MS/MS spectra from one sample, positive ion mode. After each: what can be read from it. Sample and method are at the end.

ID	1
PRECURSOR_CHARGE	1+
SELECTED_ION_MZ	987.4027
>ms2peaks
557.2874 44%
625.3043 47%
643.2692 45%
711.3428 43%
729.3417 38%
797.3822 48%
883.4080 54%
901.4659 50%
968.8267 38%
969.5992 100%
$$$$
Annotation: Ion formula probably C44H68NaO23+. This scan alone may not settle the call. RT 152 s.

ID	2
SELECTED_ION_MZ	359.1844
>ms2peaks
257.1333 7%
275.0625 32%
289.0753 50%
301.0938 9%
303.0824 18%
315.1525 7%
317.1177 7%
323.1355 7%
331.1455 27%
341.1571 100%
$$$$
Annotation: Ion formula C21H27O5+; adduct and structure open. This scan alone may not settle the call. Much of the strong signal is not assigned to this ion. RT 145 s.

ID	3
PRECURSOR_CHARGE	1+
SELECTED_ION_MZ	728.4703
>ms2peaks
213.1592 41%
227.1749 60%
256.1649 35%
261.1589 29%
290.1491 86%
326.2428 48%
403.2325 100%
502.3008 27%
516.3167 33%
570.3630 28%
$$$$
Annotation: Not annotated. RT 72 s.

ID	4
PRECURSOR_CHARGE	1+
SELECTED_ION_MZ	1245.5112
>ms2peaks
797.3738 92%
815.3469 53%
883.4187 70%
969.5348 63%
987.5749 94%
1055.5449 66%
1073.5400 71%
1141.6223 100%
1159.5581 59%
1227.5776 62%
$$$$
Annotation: Ion formula probably C56H86NaO29+. This scan alone may not settle the call. RT 153 s.

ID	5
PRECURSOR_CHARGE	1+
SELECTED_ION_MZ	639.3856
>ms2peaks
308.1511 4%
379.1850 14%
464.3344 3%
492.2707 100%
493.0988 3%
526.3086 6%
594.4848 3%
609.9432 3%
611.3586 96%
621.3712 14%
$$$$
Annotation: Ion formula probably C34H51N6O6+. This scan alone may not settle the call. RT 51 s.
Peak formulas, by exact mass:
  621.3712 C34H49N6O5+ (loss of H2O)

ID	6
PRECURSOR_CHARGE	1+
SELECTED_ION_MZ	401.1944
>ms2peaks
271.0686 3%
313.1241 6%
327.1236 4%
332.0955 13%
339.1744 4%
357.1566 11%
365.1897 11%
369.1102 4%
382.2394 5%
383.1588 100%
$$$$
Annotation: Ion formula probably C23H29O6+. This scan alone may not settle the call. Much of the strong signal is not assigned to this ion. RT 162 s.

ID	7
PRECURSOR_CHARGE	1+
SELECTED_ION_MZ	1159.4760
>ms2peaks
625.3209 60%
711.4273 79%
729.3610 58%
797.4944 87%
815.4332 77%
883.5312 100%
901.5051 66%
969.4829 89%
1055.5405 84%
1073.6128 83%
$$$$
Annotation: Ion formula probably C52H80NaO27+. This scan alone may not settle the call. RT 152 s.

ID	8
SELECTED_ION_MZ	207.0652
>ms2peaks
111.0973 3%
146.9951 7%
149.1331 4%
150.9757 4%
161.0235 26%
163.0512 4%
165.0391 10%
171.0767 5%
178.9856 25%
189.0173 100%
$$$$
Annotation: Ion formula C11H11O4+; adduct and structure open. This scan alone may not settle the call. Much of the strong signal is not assigned to this ion. RT 138 s.

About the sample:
Source given for the study: soil microbial community
MS platform: LTQ Orbitrap Velos Pro
Study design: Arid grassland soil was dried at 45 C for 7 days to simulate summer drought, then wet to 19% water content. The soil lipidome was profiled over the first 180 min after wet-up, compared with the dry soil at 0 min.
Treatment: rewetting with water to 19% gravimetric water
Time: 90 min after wet-up
Method: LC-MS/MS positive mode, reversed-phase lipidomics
Material: arid grassland soil
Study: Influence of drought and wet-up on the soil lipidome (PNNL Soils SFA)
